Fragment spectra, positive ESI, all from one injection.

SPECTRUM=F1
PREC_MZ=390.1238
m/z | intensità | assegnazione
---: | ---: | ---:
337.0769 | 4 | C12H17O11+ (2 H2O + NH3 lost)
193.0702 | 8 | C7H13O6+ (C5H11NO7 lost)
193.0347 | 5 | C6H9O7+ (C6H15NO6 lost)
175.0233 | 5 | C6H7O6+
163.0599 | 11 | C6H11O5+
157.0492 | 4 | C7H9O4+
147.0287 | 6 | C5H7O5+
145.0494 | 32 | C6H9O4+
131.0336 | 5 | C5H7O4+
127.0389 | 24 | C6H7O3+
109.0286 | 9 | C6H5O2+
101.0236 | 14 | C4H5O3+
99.0441 | 6 | C5H7O2+
97.0287 | 29 | C5H5O2+
91.0394 | 8 | C3H7O3+
87.0445 | 6 | C4H7O2+
85.0289 | 100 | C4H5O2+
81.0339 | 10 | C5H5O+
73.0290 | 16 | C3H5O2+
69.0342 | 24 | C4H5O+
61.0291 | 13 | C2H5O2+
57.0343 | 8 | C3H5O+
55.0187 | 4 | C3H3O+
Ion formula probably C12H24NO13+. (p = 0.57). CE 27.5.

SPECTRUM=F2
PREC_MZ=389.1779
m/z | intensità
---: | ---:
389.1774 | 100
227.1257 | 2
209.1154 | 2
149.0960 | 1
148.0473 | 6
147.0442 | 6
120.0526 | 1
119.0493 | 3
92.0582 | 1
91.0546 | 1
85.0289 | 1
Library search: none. Formula: undetermined. Neutral losses: C6H10O5 to 227.1257, C6H12O6 to 209.1154. By mass alone: 149.0960 C10H13O+, 91.0546 C7H7+, 85.0289 C4H5O2+. CE 27.5.

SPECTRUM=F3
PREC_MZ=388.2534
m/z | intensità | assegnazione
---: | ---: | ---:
371.2263 | 12 | C16H35O9+ (NH3 lost)
177.1118 | 5 | C8H17O4+
147.0438 | 100 | C9H7O2+
133.0858 | 13 | C6H13O3+
119.0491 | 36 | C8H7O+
91.0546 | 14 | C7H7+
89.0601 | 35 | C4H9O2+
Likely Octaethylene glycol, OCCOCCOCCOCCOCCOCCOCCOCCO (C16H34O9, [M+NH4]+). (p = 0.82). CE 27.5.
Ranked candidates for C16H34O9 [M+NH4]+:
  Octaethylene glycol, OCCOCCOCCOCCOCCOCCOCCOCCO: 0.82
  something else: 0.18

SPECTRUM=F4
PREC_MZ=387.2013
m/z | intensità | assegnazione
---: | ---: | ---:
225.1482 | 8 | C13H21O3+ (C6H10O5 lost)
225.1102 | 10 | 
207.1379 | 31 | C13H19O2+ (C6H12O6 lost)
189.1270 | 12 | C13H17O+ (C6H14O7 lost)
161.1325 | 4 | C12H17+
149.0960 | 6 | C10H13O+
147.1168 | 13 | C11H15+
147.0440 | 36 | C9H7O2+
145.1008 | 6 | C11H13+
125.0597 | 8 | C7H9O2+
123.1169 | 78 | C9H15+
121.1014 | 11 | C9H13+
119.0856 | 13 | C9H11+
119.0492 | 13 | C8H7O+
109.1014 | 12 | C8H13+
109.0651 | 4 | C7H9O+
107.0857 | 8 | C8H11+
105.0702 | 14 | C8H9+
95.0859 | 8 | C7H11+
93.0703 | 5 | C7H9+
91.0546 | 10 | C7H7+
85.0289 | 100 | C4H5O2+
81.0704 | 30 | C6H9+
79.0548 | 4 | C6H7+
67.0551 | 6 | C5H7+
Likely formula C19H30O8 ([M+H]+, ion C19H31O8+). (p = 0.87). CE 27.5.
Ranked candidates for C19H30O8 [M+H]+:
  CC(=O)C=C(O)C1=C(C)CC(OC2OC(CO)C(O)C(O)C2O)CC1(C)C: 0.32
  CC(=O)C=CC12OC1(C)CC(OC1OC(CO)C(O)C(O)C1O)CC2(C)C: 0.11
  Citroside A, CC(=O)C=C=C1C(C)(C)CC(O)CC1(C)OC1OC(CO)C(O)C(O)C1O: 0.04
  something else: 0.53

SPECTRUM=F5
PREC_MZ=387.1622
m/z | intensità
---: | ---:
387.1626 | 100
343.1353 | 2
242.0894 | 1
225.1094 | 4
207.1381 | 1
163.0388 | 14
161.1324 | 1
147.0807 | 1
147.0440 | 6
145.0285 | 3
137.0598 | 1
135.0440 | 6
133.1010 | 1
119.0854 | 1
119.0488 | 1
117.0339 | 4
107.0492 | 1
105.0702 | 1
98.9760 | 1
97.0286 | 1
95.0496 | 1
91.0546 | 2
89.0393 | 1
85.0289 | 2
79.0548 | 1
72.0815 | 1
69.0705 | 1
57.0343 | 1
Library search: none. Ranked ion formulas (unconfirmed): C22H27O4S+ (91% of fragment height). Neutral losses: C6H10O5 to 225.1094. By mass alone: 133.1010 C10H13+, 119.0854 C9H11+, 107.0492 C7H7O+, 105.0702 C8H9+, 97.0286 C5H5O2+, 95.0496 C6H7O+, 91.0546 C7H7+, 89.0393 C7H5+, 85.0289 C4H5O2+, 79.0548 C6H7+, 69.0705 C5H9+, 57.0343 C3H5O+. CE 27.5.

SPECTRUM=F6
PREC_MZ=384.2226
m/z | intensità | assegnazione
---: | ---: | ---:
367.1333 | 19 | 
208.0797 | 20 | 
207.0765 | 14 | 
205.1433 | 15 | C10H21O4+ (C6H13NO5 lost)
187.1327 | 85 | C10H19O3+ (C6H15NO6 lost)
177.0546 | 10 | C10H9O3+
169.1222 | 46 | C10H17O2+
151.1116 | 59 | C10H15O+
133.1011 | 85 | C10H13+
123.1168 | 15 | C9H15+
109.1015 | 52 | C8H13+
109.0653 | 8 | C7H9O+
107.0859 | 34 | C8H11+
105.0701 | 27 | C8H9+
97.0291 | 8 | C5H5O2+
93.0702 | 13 | C7H9+
91.0546 | 30 | C7H7+
85.0653 | 100 | C5H9O+
85.0289 | 25 | C4H5O2+
81.0704 | 36 | C6H9+
79.0547 | 8 | C6H7+
71.0498 | 63 | C4H7O+
70.0658 | 43 | 
69.0706 | 9 | C5H9+
69.0341 | 12 | C4H5O+
67.0549 | 32 | C5H7+
57.0342 | 8 | C3H5O+
55.0550 | 8 | C4H7+
Ion formula probably C16H34NO9+. (p = 0.82). CE 27.5.

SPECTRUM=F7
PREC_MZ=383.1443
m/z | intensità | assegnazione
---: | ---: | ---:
383.1426 | 10 | precursor
347.1234 | 5 | C17H19N2O6+ (2 H2O lost)
299.1016 | 8 | C16H15N2O4+ (CH8O4 lost)
263.1016 | 11 | 
231.0763 | 10 | C12H11N2O3+ (C5H12O5 lost)
221.0917 | 70 | C11H13N2O3+ (C6H10O5 lost)
217.0968 | 14 | C12H13N2O2+ (C5H10O6 lost)
204.0658 | 10 | C11H10NO3+ (C6H13NO5 lost)
200.0703 | 16 | C12H10NO2+ (C5H13NO6 lost)
199.0866 | 8 | C12H11N2O+ (C5H12O7 lost)
185.0705 | 19 | C11H9N2O+ (C6H14O7 lost)
175.0863 | 100 | C10H11N2O+
174.0549 | 6 | C10H8NO2+
172.0752 | 5 | C11H10NO+
159.0915 | 6 | C10H11N2+
158.0598 | 71 | C10H8NO+
157.0759 | 20 | C10H9N2+
156.0804 | 5 | C11H10N+
146.0592 | 7 | C9H8NO+
144.0808 | 8 | C10H10N+
132.0442 | 26 | C8H6NO+
131.1177 | 12 | C6H15N2O+
130.0650 | 47 | C9H8N+
97.0286 | 7 | C5H5O2+
86.0969 | 46 | C5H12N+
85.0289 | 25 | C4H5O2+
81.0339 | 7 | C5H5O+
69.0341 | 11 | C4H5O+
Likely formula C17H22N2O8 ([M+H]+, ion C17H23N2O8+). (p = 0.85). CE 27.5.

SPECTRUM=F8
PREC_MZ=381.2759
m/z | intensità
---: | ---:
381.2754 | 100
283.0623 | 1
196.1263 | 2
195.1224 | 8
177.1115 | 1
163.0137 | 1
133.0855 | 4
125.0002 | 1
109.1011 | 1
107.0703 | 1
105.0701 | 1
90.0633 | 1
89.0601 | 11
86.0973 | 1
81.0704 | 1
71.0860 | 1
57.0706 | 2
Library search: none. Ranked ion formulas (unconfirmed): C19H42O5P+ (72% of fragment height). By mass alone: 107.0703 C4H11O3+, 105.0701 C8H9+, 89.0601 C4H9O2+, 81.0704 C6H9+, 71.0860 C5H11+, 57.0706 C4H9+. CE 27.5.

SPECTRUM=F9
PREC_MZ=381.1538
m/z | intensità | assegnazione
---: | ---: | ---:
381.1492 | 13 | 
219.1012 | 100 | C13H15O3+ (C6H10O5 lost)
203.1061 | 47 | C13H15O2+ (C6H10O6 lost)
201.0914 | 13 | C13H13O2+ (C6H12O6 lost)
189.0900 | 56 | 
183.1378 | 36 | C11H19O2+ (C8H6O6 lost)
175.0756 | 26 | C11H11O2+
174.0672 | 59 | C11H10O2+•
171.0802 | 25 | C12H11O+
143.0853 | 25 | C11H11+
141.0698 | 26 | C11H9+
131.0856 | 27 | C10H11+
128.0621 | 22 | C10H8+•
113.0600 | 30 | C6H9O2+
109.1013 | 55 | C8H13+
107.0858 | 20 | C8H11+
99.0443 | 12 | C5H7O2+
97.0286 | 19 | C5H5O2+
95.0859 | 45 | C7H11+
93.0701 | 22 | C7H9+
85.0652 | 31 | C5H9O+
85.0288 | 81 | C4H5O2+
81.0703 | 36 | C6H9+
69.0705 | 26 | C5H9+
69.0342 | 28 | C4H5O+
67.0549 | 27 | C5H7+
57.0342 | 24 | C3H5O+
55.0549 | 11 | C4H7+
Ion formula probably C19H25O8+. (p = 0.76). CE 27.5.

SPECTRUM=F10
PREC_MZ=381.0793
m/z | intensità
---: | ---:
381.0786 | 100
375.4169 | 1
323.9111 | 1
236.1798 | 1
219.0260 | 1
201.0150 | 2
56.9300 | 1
Ion formula probably C15H18NaO10+. CE 27.5.

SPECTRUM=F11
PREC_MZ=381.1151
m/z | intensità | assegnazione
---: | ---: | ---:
381.1144 | 34 | precursor
219.0626 | 32 | C10H12NaO4+ (C6H10O5 lost)
202.1516 | 11 | 
201.1481 | 32 | 
184.1408 | 14 | 
183.1376 | 35 | C11H19O2+ (C5H3NaO7 lost)
166.1305 | 12 | 
165.1270 | 34 | C11H17O+
148.1199 | 13 | 
147.1165 | 43 | C11H15+
124.1200 | 26 | 
123.1168 | 100 | C9H15+
121.1012 | 23 | C9H13+
119.0855 | 12 | C9H11+
109.1014 | 23 | C8H13+
107.0858 | 16 | C8H11+
105.0701 | 24 | C8H9+
99.0808 | 10 | C6H11O+
95.0858 | 41 | C7H11+
93.0701 | 12 | C7H9+
85.0652 | 18 | C5H9O+
85.0286 | 12 | C4H5O2+
83.0860 | 20 | C6H11+
81.0704 | 69 | C6H9+
71.0496 | 13 | C4H7O+
69.0705 | 19 | C5H9+
67.0548 | 24 | C5H7+
55.0550 | 18 | C4H7+
Ion formula probably C16H22NaO9+. (p = 0.59). CE 27.5.

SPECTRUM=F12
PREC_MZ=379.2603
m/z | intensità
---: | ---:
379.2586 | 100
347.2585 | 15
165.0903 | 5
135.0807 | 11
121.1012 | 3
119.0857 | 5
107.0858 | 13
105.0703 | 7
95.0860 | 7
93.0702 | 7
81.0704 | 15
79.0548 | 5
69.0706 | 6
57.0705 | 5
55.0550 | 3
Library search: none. Formula: undetermined. By mass alone: 135.0807 C9H11O+, 121.1012 C9H13+, 119.0857 C9H11+, 107.0858 C8H11+, 105.0703 C8H9+, 95.0860 C7H11+, 93.0702 C7H9+, 81.0704 C6H9+, 79.0548 C6H7+, 69.0706 C5H9+, 57.0705 C4H9+. CE 27.5.

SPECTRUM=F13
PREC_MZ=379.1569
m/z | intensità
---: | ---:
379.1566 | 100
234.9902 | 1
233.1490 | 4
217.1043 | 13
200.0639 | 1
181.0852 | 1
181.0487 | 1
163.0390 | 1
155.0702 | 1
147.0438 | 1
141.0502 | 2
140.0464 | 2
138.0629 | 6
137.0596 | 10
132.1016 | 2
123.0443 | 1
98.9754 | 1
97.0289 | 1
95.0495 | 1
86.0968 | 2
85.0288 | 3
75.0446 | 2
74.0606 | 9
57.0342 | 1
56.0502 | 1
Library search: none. Formula: undetermined. Neutral losses: C6H10O5 to 217.1043. By mass alone: 155.0702 C8H11O3+, 123.0443 C7H7O2+, 97.0289 C5H5O2+, 95.0495 C6H7O+, 86.0968 C5H12N+, 85.0288 C4H5O2+, 75.0446 C3H7O2+, 74.0606 C3H8NO+, 57.0342 C3H5O+, 56.0502 C3H6N+. CE 27.5.

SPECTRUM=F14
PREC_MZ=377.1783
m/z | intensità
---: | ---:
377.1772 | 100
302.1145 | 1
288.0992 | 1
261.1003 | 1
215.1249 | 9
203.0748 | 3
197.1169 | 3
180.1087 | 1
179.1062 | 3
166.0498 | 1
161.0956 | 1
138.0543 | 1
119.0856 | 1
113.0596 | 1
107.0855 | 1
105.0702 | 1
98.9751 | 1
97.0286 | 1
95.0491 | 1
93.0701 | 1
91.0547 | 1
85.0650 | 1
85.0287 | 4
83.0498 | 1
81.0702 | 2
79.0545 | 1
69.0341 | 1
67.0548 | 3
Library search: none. Formula: undetermined. Neutral losses: C6H10O5 to 215.1249. By mass alone: 119.0856 C9H11+, 107.0855 C8H11+, 105.0702 C8H9+, 97.0286 C5H5O2+, 95.0491 C6H7O+, 93.0701 C7H9+, 91.0547 C7H7+, 85.0650 C5H9O+, 85.0287 C4H5O2+, 83.0498 C5H7O+, 81.0702 C6H9+, 79.0545 C6H7+, 69.0341 C4H5O+, 67.0548 C5H7+. CE 27.5.

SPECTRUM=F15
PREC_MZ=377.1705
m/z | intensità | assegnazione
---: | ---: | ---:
345.1439 | 94 | C18H21N2O5+ (CH4O lost)
328.1169 | 27 | C18H18NO5+ (CH7NO lost)
327.1334 | 63 | C18H19N2O4+ (CH6O2 lost)
300.1220 | 18 | C17H18NO4+ (C2H7NO2 lost)
299.1375 | 16 | C14H21NO6+•
282.1116 | 45 | C17H16NO3+ (C2H9NO3 lost)
281.1283 | 14 | C17H17N2O2+ (C2H8O4 lost)
268.0962 | 32 | C16H14NO3+ (C3H11NO3 lost)
256.0963 | 14 | C15H14NO3+ (C4H11NO3 lost)
254.1172 | 100 | C16H16NO2+ (C3H9NO4 lost)
250.0859 | 20 | C16H12NO2+ (C3H13NO4 lost)
249.1020 | 17 | C16H13N2O+ (C3H12O5 lost)
242.0809 | 22 | C14H12NO3+ (C5H13NO3 lost)
240.1015 | 79 | C15H14NO2+ (C4H11NO4 lost)
239.0936 | 33 | C15H13NO2+•
238.0861 | 37 | 
226.0866 | 16 | C14H12NO2+ (C5H13NO4 lost)
225.0779 | 49 | C14H11NO2+•
224.1062 | 25 | C15H14NO+ (C4H11NO5 lost)
224.0706 | 28 | 
222.0914 | 75 | 
212.1065 | 30 | C14H14NO+ (C5H11NO5 lost)
210.0910 | 34 | C14H12NO+ (C5H13NO5 lost)
208.0758 | 17 | 
197.0832 | 14 | C13H11NO+•
196.0747 | 19 | 
194.0964 | 33 | C14H12N+ (C5H13NO6 lost)
74.0243 | 17 | C2H4NO2+
Likely formula C19H24N2O6 ([M+H]+, ion C19H25N2O6+). (p = 0.84). CE 27.5.

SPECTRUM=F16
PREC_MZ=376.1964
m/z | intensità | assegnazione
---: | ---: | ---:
197.1169 | 4 | C11H17O3+ (C6H13NO5 lost)
179.1063 | 100 | C11H15O2+ (C6H15NO6 lost)
161.0959 | 14 | C11H13O+
151.1115 | 5 | C10H15O+
137.0960 | 5 | C9H13O+
133.1011 | 4 | C10H13+
123.1169 | 4 | C9H15+
105.0701 | 5 | C8H9+
Likely formula C17H26O8 ([M+NH4]+, ion C17H30NO8+). (p = 0.80). CE 27.5.

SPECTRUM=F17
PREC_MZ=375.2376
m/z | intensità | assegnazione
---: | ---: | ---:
213.1846 | 22 | C13H25O2+ (C6H10O5 lost)
195.1738 | 17 | C13H23O+ (C6H12O6 lost)
178.0577 | 5 | 
177.1633 | 100 | C13H21+ (C6H14O7 lost)
164.0420 | 4 | 
163.0381 | 5 | 
149.1322 | 4 | C11H17+
137.1319 | 6 | C10H17+
135.1163 | 18 | C10H15+
125.0961 | 7 | C8H13O+
121.1011 | 82 | C9H13+
111.0804 | 12 | C7H11O+
109.1015 | 11 | C8H13+
107.0856 | 52 | C8H11+
105.0699 | 5 | C8H9+
99.0805 | 18 | C6H11O+
97.1013 | 7 | C7H13+
95.0857 | 37 | C7H11+
93.0701 | 19 | C7H9+
85.0287 | 9 | C4H5O2+
83.0859 | 10 | C6H11+
81.0703 | 24 | C6H9+
79.0547 | 9 | C6H7+
69.0705 | 22 | C5H9+
69.0339 | 7 | C4H5O+
67.0548 | 7 | C5H7+
55.0550 | 11 | C4H7+
Tentatively Tsangane L 3-glucoside, CC1=C(CCC(C)O)C(C)(C)CC(OC2OC(CO)C(O)C(O)C2O)C1 or a related isomer (C19H34O7, [M+H]+). Likely class: Prenol lipids. (p = 0.62). CE 27.5.
Ranked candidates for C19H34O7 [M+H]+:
  Tsangane L 3-glucoside, CC1=C(CCC(C)O)C(C)(C)CC(OC2OC(CO)C(O)C(O)C2O)C1: 0.32
  CC1=C(CCC(C)OC2OC(CO)C(O)C(O)C2O)C(C)(C)CC(O)C1: 0.12
  something else: 0.56

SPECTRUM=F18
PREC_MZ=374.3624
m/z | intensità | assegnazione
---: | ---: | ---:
374.3621 | 100 | precursor
356.3495 | 4 | 
312.3254 | 61 | C20H42NO+ (C2H6O2 lost)
102.0915 | 23 | C5H12NO+
88.0761 | 35 | C4H10NO+
71.0861 | 6 | C5H11+
70.0658 | 29 | C4H8N+
58.0658 | 3 | C3H8N+
57.0707 | 16 | C4H9+
Tentatively 2-[hexadecyl-[2-(2-hydroxyethoxy)ethyl]amino]ethanol, CCCCCCCCCCCCCCCCN(CCO)CCOCCO or a related isomer (C22H47NO3, [M+H]+). (p = 0.61). CE 27.5.
Ranked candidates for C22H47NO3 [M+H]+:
  2-[hexadecyl-[2-(2-hydroxyethoxy)ethyl]amino]ethanol, CCCCCCCCCCCCCCCCN(CCO)CCOCCO: 0.61
  something else: 0.39

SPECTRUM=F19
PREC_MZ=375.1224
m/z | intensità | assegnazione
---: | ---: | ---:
375.1219 | 9 | precursor
121.0285 | 100 | C7H5O2+
107.0494 | 37 | C7H7O+
95.0493 | 4 | C6H7O+
Ion formula probably C23H19O5+. (p = 0.79). CE 27.5.
Ranked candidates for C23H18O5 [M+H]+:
  COc1ccc2c(C(=O)c3ccc(O)cc3)c(-c3ccccc3OC)oc2c1: 0.12
  COc1ccc(-c2oc3cc(OC)ccc3c2C(=O)c2ccc(O)cc2)cc1: 0.10
  COc1ccc2c(C(=O)c3ccccc3O)c(-c3ccccc3OC)oc2c1: 0.09
  something else: 0.69

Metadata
Study organism: Cercis glabra
Instrument: Q Exactive
Project: Reference metabolome of Cercis glabra, several tissues, redundant spectra removed
